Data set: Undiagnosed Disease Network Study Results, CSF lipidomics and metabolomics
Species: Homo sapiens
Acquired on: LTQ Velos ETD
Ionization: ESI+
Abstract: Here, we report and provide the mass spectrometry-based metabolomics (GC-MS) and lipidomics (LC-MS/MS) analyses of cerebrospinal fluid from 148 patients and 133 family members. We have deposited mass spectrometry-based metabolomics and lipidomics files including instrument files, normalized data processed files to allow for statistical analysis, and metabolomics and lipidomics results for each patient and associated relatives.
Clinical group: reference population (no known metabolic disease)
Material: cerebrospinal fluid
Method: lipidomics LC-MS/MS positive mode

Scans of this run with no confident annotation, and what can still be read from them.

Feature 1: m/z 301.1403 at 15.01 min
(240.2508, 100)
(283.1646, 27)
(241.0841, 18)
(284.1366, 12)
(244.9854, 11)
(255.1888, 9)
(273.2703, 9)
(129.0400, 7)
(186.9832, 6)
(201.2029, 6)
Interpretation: Tentative composition C16H22NaO4+. A better scan would help confirm this.

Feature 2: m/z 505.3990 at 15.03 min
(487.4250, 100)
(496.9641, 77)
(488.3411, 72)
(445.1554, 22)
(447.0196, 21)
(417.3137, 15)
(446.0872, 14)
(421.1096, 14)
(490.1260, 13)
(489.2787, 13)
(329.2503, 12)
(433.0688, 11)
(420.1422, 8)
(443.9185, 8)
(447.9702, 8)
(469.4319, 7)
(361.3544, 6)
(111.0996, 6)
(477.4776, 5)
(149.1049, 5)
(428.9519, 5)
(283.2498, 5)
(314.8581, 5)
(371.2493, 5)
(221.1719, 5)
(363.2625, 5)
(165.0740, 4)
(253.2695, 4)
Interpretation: Tentative composition C30H53N2O4+. A better scan would help confirm this. Some main peaks are unassigned, so the spectrum may be mixed.

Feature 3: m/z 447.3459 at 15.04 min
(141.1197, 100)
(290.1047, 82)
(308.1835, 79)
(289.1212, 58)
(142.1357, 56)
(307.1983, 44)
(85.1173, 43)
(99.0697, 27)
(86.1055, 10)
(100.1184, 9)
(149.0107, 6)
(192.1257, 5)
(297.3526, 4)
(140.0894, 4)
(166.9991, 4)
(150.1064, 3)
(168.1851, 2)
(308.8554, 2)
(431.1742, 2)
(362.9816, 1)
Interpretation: Ion formula C28H47O4+; adduct and structure open. A better scan would help confirm this. Some main peaks are unassigned, so the spectrum may be mixed.

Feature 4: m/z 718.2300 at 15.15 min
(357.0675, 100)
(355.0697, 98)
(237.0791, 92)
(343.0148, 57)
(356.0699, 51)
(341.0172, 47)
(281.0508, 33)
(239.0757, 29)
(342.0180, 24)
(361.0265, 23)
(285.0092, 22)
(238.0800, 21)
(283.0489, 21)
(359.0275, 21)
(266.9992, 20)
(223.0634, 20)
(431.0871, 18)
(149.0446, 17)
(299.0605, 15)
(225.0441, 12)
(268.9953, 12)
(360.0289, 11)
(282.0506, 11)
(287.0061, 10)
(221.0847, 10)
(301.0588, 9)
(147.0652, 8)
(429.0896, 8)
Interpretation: Low-mass fragments fit 149.0446 C5H9O5+, 147.0652 C6H11O4+.

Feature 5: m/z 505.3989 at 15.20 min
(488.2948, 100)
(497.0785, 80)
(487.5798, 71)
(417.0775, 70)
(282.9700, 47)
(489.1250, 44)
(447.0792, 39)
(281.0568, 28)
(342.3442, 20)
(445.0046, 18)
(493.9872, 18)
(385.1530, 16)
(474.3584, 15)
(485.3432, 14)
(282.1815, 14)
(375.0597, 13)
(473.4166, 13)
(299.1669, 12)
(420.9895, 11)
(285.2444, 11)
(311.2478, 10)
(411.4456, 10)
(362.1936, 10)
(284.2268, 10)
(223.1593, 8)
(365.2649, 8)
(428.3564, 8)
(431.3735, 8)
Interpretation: Tentative composition C30H53N2O4+. A better scan would help confirm this. Some main peaks are unassigned, so the spectrum may be mixed.

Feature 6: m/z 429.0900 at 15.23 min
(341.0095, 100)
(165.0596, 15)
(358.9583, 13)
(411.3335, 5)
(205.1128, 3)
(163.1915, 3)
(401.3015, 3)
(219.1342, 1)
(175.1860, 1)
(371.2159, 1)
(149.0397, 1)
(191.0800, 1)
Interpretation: Likely siloxane background ion. A better scan would help confirm this.

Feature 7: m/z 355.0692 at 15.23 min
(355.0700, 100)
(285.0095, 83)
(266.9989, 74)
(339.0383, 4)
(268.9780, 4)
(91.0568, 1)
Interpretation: Likely siloxane background ion.

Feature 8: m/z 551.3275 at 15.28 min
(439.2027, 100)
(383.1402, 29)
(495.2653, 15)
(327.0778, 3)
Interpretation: Tentatively bis(2,4-ditert-butylphenyl) phenyl phosphate, CC(C)(C)c1ccc(OP(=O)(Oc2ccccc2)Oc2ccc(C(C)(C)C)cc2C(C)(C)C)c(C(C)(C)C)c1 (C34H47O4P, [M+H]+). Likely class: Organic phosphoric acids and derivatives.
Structure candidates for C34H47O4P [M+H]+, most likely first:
- 0.55 bis(2,4-ditert-butylphenyl) phenyl phosphate, CC(C)(C)c1ccc(OP(=O)(Oc2ccccc2)Oc2ccc(C(C)(C)C)cc2C(C)(C)C)c(C(C)(C)C)c1
- 0.45 not listed
Fragment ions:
- 383.1402 C22H24O4P+
- 439.2027 C26H32O4P+
- 495.2653 C30H40O4P+ (loss of C4H8)

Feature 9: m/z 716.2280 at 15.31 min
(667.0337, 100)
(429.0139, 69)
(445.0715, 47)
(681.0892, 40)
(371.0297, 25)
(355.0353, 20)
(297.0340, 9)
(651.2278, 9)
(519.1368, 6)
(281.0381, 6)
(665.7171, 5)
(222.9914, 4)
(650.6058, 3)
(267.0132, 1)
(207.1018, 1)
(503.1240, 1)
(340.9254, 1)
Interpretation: Likely siloxane background ion. A better scan would help confirm this.

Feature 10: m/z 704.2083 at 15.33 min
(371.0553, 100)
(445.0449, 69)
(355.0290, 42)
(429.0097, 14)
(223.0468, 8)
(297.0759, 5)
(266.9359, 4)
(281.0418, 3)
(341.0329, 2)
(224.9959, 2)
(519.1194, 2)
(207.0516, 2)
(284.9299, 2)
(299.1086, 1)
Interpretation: Likely siloxane background ion. A better scan would help confirm this.

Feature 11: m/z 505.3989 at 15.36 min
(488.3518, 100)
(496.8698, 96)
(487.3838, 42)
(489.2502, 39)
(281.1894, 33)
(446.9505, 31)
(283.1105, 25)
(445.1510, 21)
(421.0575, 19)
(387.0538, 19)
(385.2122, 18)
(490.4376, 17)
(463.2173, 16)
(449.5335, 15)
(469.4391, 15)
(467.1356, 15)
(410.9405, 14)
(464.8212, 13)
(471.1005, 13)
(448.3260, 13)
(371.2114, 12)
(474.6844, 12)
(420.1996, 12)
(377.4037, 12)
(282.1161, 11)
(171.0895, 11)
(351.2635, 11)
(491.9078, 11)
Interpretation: Tentative composition C30H53N2O4+. A better scan would help confirm this. Some main peaks are unassigned, so the spectrum may be mixed.

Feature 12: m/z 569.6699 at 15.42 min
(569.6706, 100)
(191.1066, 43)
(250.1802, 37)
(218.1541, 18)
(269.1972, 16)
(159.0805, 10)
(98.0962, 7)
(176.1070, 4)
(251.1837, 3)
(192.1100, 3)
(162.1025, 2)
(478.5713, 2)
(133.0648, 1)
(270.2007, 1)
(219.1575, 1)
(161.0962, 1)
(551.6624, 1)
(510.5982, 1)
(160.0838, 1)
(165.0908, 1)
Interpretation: Low-mass fragments fit 162.1025 C9H12N3+, 98.0962 C6H12N+.

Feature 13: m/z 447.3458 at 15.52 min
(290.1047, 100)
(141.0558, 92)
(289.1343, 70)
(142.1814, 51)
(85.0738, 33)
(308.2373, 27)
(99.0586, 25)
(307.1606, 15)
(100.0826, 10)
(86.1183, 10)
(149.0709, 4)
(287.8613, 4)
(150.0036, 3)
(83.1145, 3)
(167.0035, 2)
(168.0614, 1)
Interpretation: Tentative composition C28H47O4+. A better scan would help confirm this. Some main peaks are unassigned, so the spectrum may be mixed.

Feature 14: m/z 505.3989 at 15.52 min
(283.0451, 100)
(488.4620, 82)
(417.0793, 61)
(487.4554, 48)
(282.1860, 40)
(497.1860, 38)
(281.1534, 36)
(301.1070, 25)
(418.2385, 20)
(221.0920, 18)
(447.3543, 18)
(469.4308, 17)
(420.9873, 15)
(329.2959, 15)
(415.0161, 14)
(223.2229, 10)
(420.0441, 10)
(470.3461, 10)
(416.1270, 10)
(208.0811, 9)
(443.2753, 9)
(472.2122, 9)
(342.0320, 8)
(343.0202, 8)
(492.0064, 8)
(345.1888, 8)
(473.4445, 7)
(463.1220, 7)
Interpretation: Tentative composition C30H53N2O4+. A better scan would help confirm this. Some main peaks are unassigned, so the spectrum may be mixed.

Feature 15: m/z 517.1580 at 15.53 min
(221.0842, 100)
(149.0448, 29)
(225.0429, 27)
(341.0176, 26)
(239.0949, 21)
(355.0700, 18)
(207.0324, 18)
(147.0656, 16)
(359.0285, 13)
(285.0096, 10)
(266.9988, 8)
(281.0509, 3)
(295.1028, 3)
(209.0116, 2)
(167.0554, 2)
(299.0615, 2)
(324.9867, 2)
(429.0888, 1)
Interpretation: Likely siloxane background ion.

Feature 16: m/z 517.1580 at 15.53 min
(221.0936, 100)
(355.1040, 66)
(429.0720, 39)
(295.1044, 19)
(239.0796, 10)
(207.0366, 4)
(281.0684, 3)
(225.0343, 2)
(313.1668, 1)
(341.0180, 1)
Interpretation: Likely siloxane background ion. A better scan would help confirm this.

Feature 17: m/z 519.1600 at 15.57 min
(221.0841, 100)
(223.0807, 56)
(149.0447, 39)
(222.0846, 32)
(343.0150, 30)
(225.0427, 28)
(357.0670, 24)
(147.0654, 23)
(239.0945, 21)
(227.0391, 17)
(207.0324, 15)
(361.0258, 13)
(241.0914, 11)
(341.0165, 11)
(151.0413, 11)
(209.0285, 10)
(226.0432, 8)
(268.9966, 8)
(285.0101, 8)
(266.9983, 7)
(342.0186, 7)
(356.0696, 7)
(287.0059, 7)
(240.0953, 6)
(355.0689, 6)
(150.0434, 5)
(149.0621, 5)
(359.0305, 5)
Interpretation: Likely siloxane background ion.

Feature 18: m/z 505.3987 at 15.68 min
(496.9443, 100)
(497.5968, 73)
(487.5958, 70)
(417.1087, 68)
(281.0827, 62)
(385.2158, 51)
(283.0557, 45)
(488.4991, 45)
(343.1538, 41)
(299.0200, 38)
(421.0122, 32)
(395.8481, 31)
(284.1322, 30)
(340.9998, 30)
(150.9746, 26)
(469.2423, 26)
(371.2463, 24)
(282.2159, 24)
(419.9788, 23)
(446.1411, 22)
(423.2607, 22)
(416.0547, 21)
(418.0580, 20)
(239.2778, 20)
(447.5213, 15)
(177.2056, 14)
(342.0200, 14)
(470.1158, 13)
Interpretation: Tentative composition C30H53N2O4+. A better scan would help confirm this. Some main peaks are unassigned, so the spectrum may be mixed.

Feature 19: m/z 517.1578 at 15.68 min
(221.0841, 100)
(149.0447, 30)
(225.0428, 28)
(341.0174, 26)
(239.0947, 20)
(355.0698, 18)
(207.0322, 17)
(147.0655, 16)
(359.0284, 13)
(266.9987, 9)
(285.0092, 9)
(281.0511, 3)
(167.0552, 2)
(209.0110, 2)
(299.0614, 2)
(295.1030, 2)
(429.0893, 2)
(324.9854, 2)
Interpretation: Likely siloxane background ion.
